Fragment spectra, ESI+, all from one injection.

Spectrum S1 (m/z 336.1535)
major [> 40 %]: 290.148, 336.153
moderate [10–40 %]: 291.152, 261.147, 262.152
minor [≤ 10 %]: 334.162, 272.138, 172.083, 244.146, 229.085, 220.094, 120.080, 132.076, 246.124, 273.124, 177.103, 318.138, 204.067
Neutral losses: CH2O2 to 290.148, C2H2O3 to 262.152. Candidate ion formulas, none certain: C16H22N3O5+ (score 0.66, explains 72%). Top candidate: [M+H]+ of C16H21N3O5. Assuming C16H22N3O5+: main product ions: 290.148 C15H20N3O3+, 272.138 C15H18N3O2+, 262.152 C14H20N3O2+, 229.085 C14H13O3+. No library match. Eluted at 2.6 min.

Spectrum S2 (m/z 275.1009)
major [> 40 %]: 215.080 [C12H11N2O2+ (loss of C2H4O2)]
moderate [10–40 %]: 216.085, 229.096 [C13H13N2O2+ (loss of CH2O2)], 275.100 [precursor], 169.074 [C11H9N2+ (loss of C3H6O4)]
minor [≤ 10 %]: 199.084 [C12H11N2O+ (loss of C2H4O3)], 230.104, 257.091 [C14H13N2O3+ (loss of H2O)], 212.068, 214.075, 135.077, 198.071, 123.044, 217.090, 201.063, 147.041, 197.068, 242.063
Ion C14H15N2O4+, likely [M+H]+ of C14H14N2O4; structure open. Eluted at 2.7 min.

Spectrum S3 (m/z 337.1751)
major [> 40 %]: 156.010, 235.106 [C12H15N2O3+ (loss of C5H10O2)]
moderate [10–40 %]: 135.055 [C7H7N2O+], 108.042 [C6H6NO+], 335.156, 146.094 [C10H12N+ (loss of C7H13NO5)], 134.096 [C9H12N+], 92.049 [C6H6N+], 203.090 [C9H15O5+ (loss of C8H10N2)], 129.070, 140.014, 120.078 [C8H10N+], 186.086, 86.096 [C5H12N+]
minor [≤ 10 %]: 204.102, 164.108, 123.042 [C7H7O2+], 113.058 [C6H9O2+]
Best ion formula, uncertain: C17H25N2O5+. The call may need more than this one scan. Eluted at 2.8 min.
Possible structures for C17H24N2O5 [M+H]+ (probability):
  C[N+](C)(C)CC(CC(=O)[O-])OC(=O)CCC(=O)Nc1ccccc1 (in silico): 12%
  other: 88%

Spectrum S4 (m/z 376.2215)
major [> 40 %]: 233.164 [C14H21N2O+ (loss of C6H9NO3)]
moderate [10–40 %]: 376.220 [precursor], 234.166
minor [≤ 10 %]: 120.078, 121.087, 279.167 [C15H23N2O3+ (loss of C5H7NO)], 148.074 [C9H10NO+], 166.086 [C9H12NO2+], 374.192, 165.100, 374.159, 72.080, 203.078, 116.069, 314.107, 261.160, 86.095, 122.060
Best ion formula, uncertain: C20H30N3O4+. This ion alone may not settle the call. Eluted at 2.7 min.

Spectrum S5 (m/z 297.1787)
major [> 40 %]: 297.179 [precursor]
moderate [10–40 %]: 279.169 [C15H23N2O3+ (loss of H2O)]
minor [≤ 10 %]: 197.125 [C10H17N2O2+ (loss of C5H8O2)], 295.165, 137.020, 152.104 [C9H14NO+ (loss of C6H11NO3)], 203.065, 162.087, 179.114, 137.079 [C5H13O4+ (loss of C10H12N2)], 187.081, 252.099, 98.060 [C5H8NO+ (loss of C10H17NO3)], 195.108, 136.077, 130.064 [C9H8N+ (loss of C6H17NO4)], 84.080 [C5H10N+], 160.075 [C10H10NO+ (loss of C5H15NO3)]
Best ion formula, uncertain: C15H25N2O4+. A better scan would help confirm this. Eluted at 2.7 min.

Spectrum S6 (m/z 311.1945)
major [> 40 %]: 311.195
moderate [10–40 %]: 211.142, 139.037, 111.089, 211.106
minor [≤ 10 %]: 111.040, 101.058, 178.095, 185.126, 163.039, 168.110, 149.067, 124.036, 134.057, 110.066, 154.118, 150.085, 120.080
Small ions: 120.080 C8H10N+. No confident formula. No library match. Eluted at 2.5 min.

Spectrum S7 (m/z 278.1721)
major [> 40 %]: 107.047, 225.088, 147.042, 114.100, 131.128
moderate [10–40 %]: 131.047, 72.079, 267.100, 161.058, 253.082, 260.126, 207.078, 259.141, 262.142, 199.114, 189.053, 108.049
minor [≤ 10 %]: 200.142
Best ion formula, uncertain: C14H25NNaO3+. This ion alone may not settle the call. Some main peaks are unassigned, so the spectrum may be mixed. Eluted at 2.8 min.

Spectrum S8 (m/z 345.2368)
major [> 40 %]: 186.147 [C10H20NO2+ (loss of C7H13NO3)]
moderate [10–40 %]: 86.095 [C5H12N+], 168.136 [C10H18NO+ (loss of C7H15NO4)], 101.058 [C5H9O2+], 187.145 [C14H19+ (loss of C3H14N2O5)]
minor [≤ 10 %]: 112.073, 345.236 [precursor], 249.122, 169.140, 100.072, 229.131, 167.077, 110.069, 142.123, 114.066, 87.099, 176.065, 137.059
Ion C17H33N2O5+, likely [M+H]+ of C17H32N2O5; structure open. Likely class: Carboxylic acids and derivatives. Eluted at 2.8 min.

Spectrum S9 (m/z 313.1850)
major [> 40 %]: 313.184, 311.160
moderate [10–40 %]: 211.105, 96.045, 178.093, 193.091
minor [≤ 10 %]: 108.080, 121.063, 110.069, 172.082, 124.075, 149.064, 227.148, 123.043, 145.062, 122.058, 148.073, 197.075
Small ions: 124.075 C7H10NO+, 108.080 C7H10N+. No confident formula. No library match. Eluted at 2.5 min.

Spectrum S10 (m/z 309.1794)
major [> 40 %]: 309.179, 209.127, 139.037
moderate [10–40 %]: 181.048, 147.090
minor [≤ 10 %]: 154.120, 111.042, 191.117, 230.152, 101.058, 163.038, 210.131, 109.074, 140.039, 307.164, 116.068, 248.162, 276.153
Small ions: 116.068 C5H10NO2+. Candidate ion formulas, none certain: C16H25N2O4+ (score 0.35, explains 76%). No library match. Eluted at 2.6 min.

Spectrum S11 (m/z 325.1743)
major [> 40 %]: 181.095 [C9H13N2O2+ (loss of C7H12O3)], 163.085 [C9H11N2O+ (loss of C7H14O4)]
moderate [10–40 %]: 325.172 [precursor], 182.097, 130.084, 164.089, 112.073, 225.123 [C11H17N2O3+ (loss of C5H8O2)], 84.081 [C5H10N+], 168.101 [C9H14NO2+ (loss of C7H11NO3)], 140.067
minor [≤ 10 %]: 130.124, 70.066 [C4H8N+], 207.111 [C11H15N2O2+ (loss of C5H10O3)], 135.090 [C8H11N2+ (loss of C8H14O5)], 163.040, 307.164 [C16H23N2O4+ (loss of H2O)], 197.126 [C10H17N2O2+ (loss of C6H8O3)]
Best ion formula, uncertain: C16H25N2O5+. A better scan would help confirm this. Eluted at 2.7 min.

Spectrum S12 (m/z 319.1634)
major [> 40 %]: 319.165, 219.111 [C12H15N2O2+ (loss of C5H8O2)]
moderate [10–40 %]: 181.096 [C9H13N2O2+ (loss of C8H10O2)], 138.090 [C8H12NO+ (loss of C9H11NO3)], 163.082, 119.058 [C7H7N2+], 116.069 [C5H10NO2+], 120.078 [C8H10N+ (loss of C9H13NO4)]
minor [≤ 10 %]: 187.094 [C9H15O4+ (loss of C8H8N2)], 317.158, 168.062, 220.109 [C16H14N+ (loss of CH9NO4)], 101.057 [C5H9O2+], 186.089 [C12H12NO+ (loss of C5H11NO3)], 244.099, 227.086, 255.113, 140.070 [C7H10NO2+ (loss of C10H13NO2)]
Best ion formula, uncertain: C17H23N2O4+. A better scan would help confirm this. Eluted at 2.6 min.

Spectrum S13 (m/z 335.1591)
major [> 40 %]: 335.158 [precursor], 235.106 [C12H15N2O3+ (loss of C5H8O2)]
moderate [10–40 %]: 236.108
minor [≤ 10 %]: 135.052, 189.100 [C11H13N2O+ (loss of C6H10O4)], 289.120, 237.116, 101.059 [C5H9O2+], 148.074 [C9H10NO+ (loss of C8H13NO4)], 173.064, 164.067, 135.083, 191.072, 228.085 [C10H14NO5+ (loss of C7H9N)], 289.154, 140.067, 333.145, 184.139
Best ion formula, uncertain: C17H23N2O5+. A better scan would help confirm this. Eluted at 2.7 min.

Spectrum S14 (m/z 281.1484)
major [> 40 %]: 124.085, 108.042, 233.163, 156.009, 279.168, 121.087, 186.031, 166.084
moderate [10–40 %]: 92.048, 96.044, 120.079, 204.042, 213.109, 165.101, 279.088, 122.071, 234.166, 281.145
Small ions: 92.048 C6H6N+. No confident formula. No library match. Eluted at 2.5 min.

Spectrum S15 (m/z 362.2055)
major [> 40 %]: 219.147 [C13H19N2O+ (loss of C6H9NO3)]
moderate [10–40 %]: 362.200 [precursor], 265.155, 221.129 [C17H17+ (loss of C2H11N3O4)], 220.152, 120.078 [C8H10N+], 360.175, 121.087
minor [≤ 10 %]: 148.075 [C9H10NO+], 285.121 [C16H17N2O3+ (loss of C3H11NO)], 360.154, 163.040, 247.141 [C14H19N2O2+ (loss of C5H9NO2)], 192.110 [C10H14N3O+ (loss of C9H14O3)], 301.089, 215.069 [C13H11O3+ (loss of C6H17N3O)], 286.107, 136.074 [C8H10NO+]
Ion C19H28N3O4+, likely [M+H]+ of C19H27N3O4; structure open. Likely class: Carboxylic acids and derivatives. A better scan would help confirm this. Eluted at 2.7 min.
Possible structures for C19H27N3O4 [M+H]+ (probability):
  Phe-Val-Pro, CC(C)C(NC(=O)C(N)Cc1ccccc1)C(=O)N1CCCC1C(=O)O: 44%
  Val-Phe-Pro, CC(C)C(N)C(=O)NC(Cc1ccccc1)C(=O)N1CCCC1C(=O)O: 3%
  other: 53%

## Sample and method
Source: Homo sapiens
Mass spectrometer: maXis
Preparation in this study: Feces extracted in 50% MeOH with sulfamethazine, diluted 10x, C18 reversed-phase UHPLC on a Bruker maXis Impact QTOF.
Method: C18 RP-UHPLC, Bruker maXis Impact
Treatment: no buffer
Material: feces
Clinical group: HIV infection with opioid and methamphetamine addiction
Extract: 50% methanol
Study: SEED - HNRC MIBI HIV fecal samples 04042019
